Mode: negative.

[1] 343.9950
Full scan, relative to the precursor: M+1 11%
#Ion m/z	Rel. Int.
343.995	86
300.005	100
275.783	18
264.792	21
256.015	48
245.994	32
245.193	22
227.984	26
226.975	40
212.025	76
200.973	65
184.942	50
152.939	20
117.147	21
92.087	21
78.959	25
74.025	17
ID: Precursor loses CO2 to 300.005. Elutes at 371 s. CE 35.

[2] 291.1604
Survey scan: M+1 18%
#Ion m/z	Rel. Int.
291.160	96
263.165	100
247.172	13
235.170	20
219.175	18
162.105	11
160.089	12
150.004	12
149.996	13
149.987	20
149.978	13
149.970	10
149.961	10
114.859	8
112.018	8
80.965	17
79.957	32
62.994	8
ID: Best ion formula, uncertain: C17H23O4-. This scan alone may not settle the call. Elutes at 590 s. CE 35.
Peak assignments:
  160.089 = C11H12O-•
  162.105 = C11H14O-•
  219.175 = C15H23O-
  235.170 = C15H23O2-
  263.165 = C16H23O3-
  291.160 = C17H23O4- precursor

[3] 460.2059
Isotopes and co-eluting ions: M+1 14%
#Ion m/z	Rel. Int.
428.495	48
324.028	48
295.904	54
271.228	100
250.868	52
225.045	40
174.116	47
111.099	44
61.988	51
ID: Best ion formula, uncertain: C25H31O8-. What was isolated is the M+1 isotope of that ion. Elutes at 586 s. CE 35.

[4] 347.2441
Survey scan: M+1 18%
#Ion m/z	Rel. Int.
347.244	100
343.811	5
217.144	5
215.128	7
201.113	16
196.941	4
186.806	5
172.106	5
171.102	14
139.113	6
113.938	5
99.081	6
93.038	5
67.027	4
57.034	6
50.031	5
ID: Tentatively 9,10,12,13-Tetrahydroxyoctadecanoic acid, CCCCCC(O)C(O)CC(O)C(O)CCCCCCCC(=O)O or a related isomer (C18H36O6, [M-H]-). Elutes at 551 s. CE 35.
Ranked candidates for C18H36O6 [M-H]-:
  9,10,12,13-Tetrahydroxyoctadecanoic acid, CCCCCC(O)C(O)CC(O)C(O)CCCCCCCC(=O)O 0.54
  9,10,11,12-tetrahydroxyoctadecanoic acid, CCCCCCC(O)C(O)C(O)C(O)CCCCCCCC(=O)O 0.05
  something else 0.41
Peak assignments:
  57.034 = C3H5O-
  99.081 = C6H11O-
  139.113 = C9H15O-
  171.102 = C9H15O3-
  201.113 = C10H17O4-
  215.128 = C11H19O4-
  217.144 = C11H21O4-
  347.244 = C18H35O6- precursor

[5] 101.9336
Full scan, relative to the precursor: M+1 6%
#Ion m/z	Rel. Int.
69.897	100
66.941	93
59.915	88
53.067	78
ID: Likely inorganic or metal-containing ion. Elutes at 469 s. CE 35.

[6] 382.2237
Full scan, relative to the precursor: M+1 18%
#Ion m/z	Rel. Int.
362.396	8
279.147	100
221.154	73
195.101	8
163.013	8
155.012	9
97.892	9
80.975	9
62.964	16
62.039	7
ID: Best ion formula, uncertain: C20H32NO6-. Elutes at 567 s. CE 35.
Peak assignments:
  195.101 = C11H15O3-
  221.154 = C14H21O2-
  279.147 = C15H21NO4-•

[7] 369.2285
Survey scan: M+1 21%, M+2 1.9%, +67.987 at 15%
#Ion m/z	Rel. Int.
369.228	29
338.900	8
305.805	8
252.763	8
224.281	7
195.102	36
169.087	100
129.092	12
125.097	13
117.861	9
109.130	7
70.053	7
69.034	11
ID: [M-H]- of C20H34O6, probably TXB2, CCCCCC(O)C=CC1OC(O)CC(O)C1CC=CCCCC(=O)O. Elutes at 557 s. CE 35.
Ranked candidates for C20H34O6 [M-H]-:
  TXB2, CCCCCC(O)C=CC1OC(O)CC(O)C1CC=CCCCC(=O)O 0.79
  something else 0.21
Peak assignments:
  69.034 = C4H5O-
  125.097 = C8H13O- (piece *C=CC(O)CCCCC)
  129.092 = C7H13O2-
  169.087 = C9H13O3-
  195.102 = C11H15O3-
  369.228 = C20H33O6- precursor

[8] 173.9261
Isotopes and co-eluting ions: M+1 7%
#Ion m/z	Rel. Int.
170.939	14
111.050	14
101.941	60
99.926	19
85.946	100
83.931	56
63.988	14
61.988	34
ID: Likely inorganic or metal-containing ion. Elutes at 553 s. CE 35.

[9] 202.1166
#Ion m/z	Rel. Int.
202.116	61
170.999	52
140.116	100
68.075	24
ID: The ion is C10H17O4-. What was isolated is the M+1 isotope of that ion. The spectrum may be mixed. Elutes at 531 s. CE 35.

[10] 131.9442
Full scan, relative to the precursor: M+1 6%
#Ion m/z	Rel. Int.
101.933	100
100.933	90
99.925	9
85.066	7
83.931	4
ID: Likely inorganic or metal-containing ion. Elutes at 439 s. CE 35.

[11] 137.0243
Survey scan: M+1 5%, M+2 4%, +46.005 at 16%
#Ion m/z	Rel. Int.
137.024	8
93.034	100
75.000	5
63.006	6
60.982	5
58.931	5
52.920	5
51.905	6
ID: Best ion formula, uncertain: C7H5O3-. Elutes at 542 s. CE 35.
Ranked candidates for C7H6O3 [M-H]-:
  Salicylic acid, O=C(O)c1ccccc1O 0.38
  something else 0.62
Peak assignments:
  93.034 = C6H5O-
  137.024 = C7H5O3- precursor

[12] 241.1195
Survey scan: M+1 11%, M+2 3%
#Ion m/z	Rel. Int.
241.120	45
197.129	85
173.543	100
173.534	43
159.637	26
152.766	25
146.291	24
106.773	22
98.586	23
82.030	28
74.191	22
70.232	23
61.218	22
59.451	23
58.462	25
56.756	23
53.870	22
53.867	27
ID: C11H17N2O4-; most likely C11H18N2O4 as [M-H]-. No structure assigned. Much of the strong signal is not assigned to this ion. Elutes at 428 s. CE 35.

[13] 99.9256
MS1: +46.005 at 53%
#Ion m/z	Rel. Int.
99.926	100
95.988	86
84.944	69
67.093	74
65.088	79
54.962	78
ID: Likely inorganic or metal-containing ion. Elutes at 521 s. CE 35.

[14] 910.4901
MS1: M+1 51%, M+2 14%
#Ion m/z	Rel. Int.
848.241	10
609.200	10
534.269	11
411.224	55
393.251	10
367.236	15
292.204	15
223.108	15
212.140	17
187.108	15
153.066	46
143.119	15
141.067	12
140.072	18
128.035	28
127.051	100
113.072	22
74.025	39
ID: No annotation. Elutes at 476 s. CE 35.

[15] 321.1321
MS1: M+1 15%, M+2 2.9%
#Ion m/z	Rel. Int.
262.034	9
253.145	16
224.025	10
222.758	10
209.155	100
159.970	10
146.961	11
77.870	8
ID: C15H22NaO6-; most likely C14H22O4 as [M-H+HCOONa]-. No structure assigned. Another ion of the same compound would help confirm this. Elutes at 561 s. CE 35.
Peak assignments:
  209.155 = C13H21O2-
  253.145 = C14H21O4-

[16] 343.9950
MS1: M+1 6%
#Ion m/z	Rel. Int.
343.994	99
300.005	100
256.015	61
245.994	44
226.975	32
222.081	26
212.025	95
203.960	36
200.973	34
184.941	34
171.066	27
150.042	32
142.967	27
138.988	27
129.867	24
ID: Precursor loses CO2 to 300.005. Elutes at 408 s. CE 35.

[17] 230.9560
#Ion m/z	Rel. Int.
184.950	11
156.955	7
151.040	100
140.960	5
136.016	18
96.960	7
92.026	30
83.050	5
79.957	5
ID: Likely inorganic or metal-containing ion. The spectrum may be mixed. Elutes at 501 s. CE 35.

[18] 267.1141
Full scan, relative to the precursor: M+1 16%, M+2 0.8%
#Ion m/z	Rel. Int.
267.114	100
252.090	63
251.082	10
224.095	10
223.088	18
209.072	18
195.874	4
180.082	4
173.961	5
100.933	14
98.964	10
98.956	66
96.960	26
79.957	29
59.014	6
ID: C16H15N2O2-; most likely C16H16N2O2 as [M-H]-. No structure assigned. Elutes at 595 s. CE 35.

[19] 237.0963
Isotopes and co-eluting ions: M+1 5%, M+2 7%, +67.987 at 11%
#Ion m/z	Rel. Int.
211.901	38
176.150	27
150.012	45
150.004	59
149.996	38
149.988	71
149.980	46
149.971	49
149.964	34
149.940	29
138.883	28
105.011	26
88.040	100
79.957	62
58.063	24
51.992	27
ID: The ion is C12H14NO4-. What was isolated is the M+1 isotope of that ion. Elutes at 484 s. CE 35.

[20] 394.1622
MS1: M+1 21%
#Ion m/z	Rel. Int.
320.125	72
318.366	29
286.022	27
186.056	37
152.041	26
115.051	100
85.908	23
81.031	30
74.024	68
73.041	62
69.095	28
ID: The ion is C18H24N3O7-. This scan alone may not settle the call. Elutes at 425 s. CE 35.
Peak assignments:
  73.041 = C2H5N2O-
  74.024 = C2H4NO2-
  115.051 = C4H7N2O2-
  186.056 = C11H8NO2-
  320.125 = C15H18N3O5-

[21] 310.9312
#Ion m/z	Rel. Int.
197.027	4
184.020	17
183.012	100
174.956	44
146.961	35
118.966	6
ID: Likely inorganic or metal-containing ion. This scan alone may not settle the call. The spectrum may be mixed. Elutes at 538 s. CE 35.

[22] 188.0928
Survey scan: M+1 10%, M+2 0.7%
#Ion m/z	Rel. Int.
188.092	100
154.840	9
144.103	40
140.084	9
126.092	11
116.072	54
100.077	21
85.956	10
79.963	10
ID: Tentatively N-Lactoyl-valine (N-Lac-Val), CC(O)C(=O)NC(C(=O)O)C(C)C (C8H15NO4, [M-H]-). Likely class: Carboxylic acids and derivatives. Elutes at 403 s. CE 35.
Ranked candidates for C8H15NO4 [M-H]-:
  N-Lactoyl-valine (N-Lac-Val), CC(O)C(=O)NC(C(=O)O)C(C)C 0.62
  something else 0.38
Peak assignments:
  100.077 = C5H10NO-
  116.072 = C5H10NO2-
  126.092 = C7H12NO-
  144.103 = C7H14NO2-
  188.092 = C8H14NO4- precursor

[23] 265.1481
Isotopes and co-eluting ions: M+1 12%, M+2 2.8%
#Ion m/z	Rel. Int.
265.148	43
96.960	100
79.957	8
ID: [M-H]- of C12H26O4S; probably Dodecyl sulfate, CCCCCCCCCCCCOS(=O)(=O)O or a near isomer. Elutes at 540 s. CE 35.
Ranked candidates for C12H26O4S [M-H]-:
  Dodecyl sulfate, CCCCCCCCCCCCOS(=O)(=O)O 0.73
  something else 0.27
Peak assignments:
  96.960 = HO4S-
  265.148 = C12H25O4S- precursor

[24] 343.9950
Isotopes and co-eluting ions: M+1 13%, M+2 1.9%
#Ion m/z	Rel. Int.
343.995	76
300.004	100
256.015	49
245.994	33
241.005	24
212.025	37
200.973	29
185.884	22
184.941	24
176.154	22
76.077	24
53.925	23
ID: Precursor loses CO2 to 300.004. Elutes at 462 s. CE 35.

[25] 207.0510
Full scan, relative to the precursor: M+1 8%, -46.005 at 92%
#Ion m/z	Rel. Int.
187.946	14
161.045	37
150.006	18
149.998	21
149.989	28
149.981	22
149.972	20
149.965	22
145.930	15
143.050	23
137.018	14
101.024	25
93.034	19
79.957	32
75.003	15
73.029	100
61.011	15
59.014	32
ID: The ion is C7H11O7-. Much of the strong signal is not assigned to this ion. Elutes at 523 s. CE 35.

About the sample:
Source: Homo sapiens
Acquired on: Thermo Fusion Tribrid Orbitrap
Material: colon biopsy
Clinical group: non-IBD control
Treatment: none (non-IBD control)
This injection: chromatography: Reversed phase; ACQUITY UPLC CSH C18 (100 x 1 mm, 1.7 um); factor: Control; sample source: Biopsy
Title: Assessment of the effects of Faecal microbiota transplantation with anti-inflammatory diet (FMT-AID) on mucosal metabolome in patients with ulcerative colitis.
